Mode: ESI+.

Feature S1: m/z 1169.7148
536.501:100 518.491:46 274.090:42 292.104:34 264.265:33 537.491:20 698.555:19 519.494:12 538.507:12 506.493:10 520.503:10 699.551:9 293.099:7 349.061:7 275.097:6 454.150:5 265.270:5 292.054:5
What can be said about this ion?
Ion formula probably C57H105N2O22+. Some main peaks are unassigned, so the spectrum may be mixed. RT = 364 s

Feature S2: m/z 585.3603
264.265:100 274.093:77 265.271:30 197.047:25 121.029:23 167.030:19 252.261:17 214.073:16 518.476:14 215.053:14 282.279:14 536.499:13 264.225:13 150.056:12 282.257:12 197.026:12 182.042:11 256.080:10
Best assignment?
Ion formula probably C30H54N2O7P+. Another ion of the same compound would help confirm this. RT = 349 s

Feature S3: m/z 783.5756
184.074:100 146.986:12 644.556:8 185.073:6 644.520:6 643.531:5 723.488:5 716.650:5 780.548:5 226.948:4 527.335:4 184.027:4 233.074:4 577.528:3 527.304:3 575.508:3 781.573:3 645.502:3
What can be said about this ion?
Ion formula probably C42H82NNaO8P+. What was isolated is the M+1 isotope of that ion. Confidence 0.75. RT = 629 s

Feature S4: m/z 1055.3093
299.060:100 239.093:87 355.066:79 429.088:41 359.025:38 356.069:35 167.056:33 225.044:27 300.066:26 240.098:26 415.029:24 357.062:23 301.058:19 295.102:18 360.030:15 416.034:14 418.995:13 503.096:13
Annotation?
Likely siloxane background ion. Confidence 0.95. RT = 579 s

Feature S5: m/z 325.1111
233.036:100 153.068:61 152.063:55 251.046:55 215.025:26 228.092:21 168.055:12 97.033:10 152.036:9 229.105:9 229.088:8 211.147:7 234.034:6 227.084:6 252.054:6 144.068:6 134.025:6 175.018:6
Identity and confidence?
The ion is C12H21O10+. This scan alone may not settle the call. Some main peaks are unassigned, so the spectrum may be mixed. RT = 20 s

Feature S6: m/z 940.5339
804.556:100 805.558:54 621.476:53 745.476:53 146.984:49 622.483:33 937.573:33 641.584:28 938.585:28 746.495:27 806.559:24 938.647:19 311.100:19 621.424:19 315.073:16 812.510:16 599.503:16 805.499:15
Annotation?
Ion C47H84KNO13P+, likely [M+K]+ of C47H84NO13P; structure open. Another ion of the same compound would help confirm this. Confidence 0.74. RT = 513 s.
Annotated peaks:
- 641.584 = C43H77O3+

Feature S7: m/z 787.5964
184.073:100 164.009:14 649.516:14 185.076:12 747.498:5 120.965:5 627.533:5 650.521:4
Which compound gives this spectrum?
Ion formula probably C44H85NO8P+. What was isolated is the M+1 isotope of that ion. Confidence 0.83. RT = 531 s

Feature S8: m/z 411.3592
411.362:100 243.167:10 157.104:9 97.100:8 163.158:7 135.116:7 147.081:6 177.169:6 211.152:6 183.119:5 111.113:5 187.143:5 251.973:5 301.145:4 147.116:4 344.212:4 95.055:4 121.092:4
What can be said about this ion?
Ion formula probably C29H47O+. This scan alone may not settle the call. RT = 564 s

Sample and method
Source given for the study: animalia
MS platform: maXis
Preparation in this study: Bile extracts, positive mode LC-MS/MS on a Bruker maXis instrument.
Material: bile
Method: positive mode LC-MS/MS, maXis
Study: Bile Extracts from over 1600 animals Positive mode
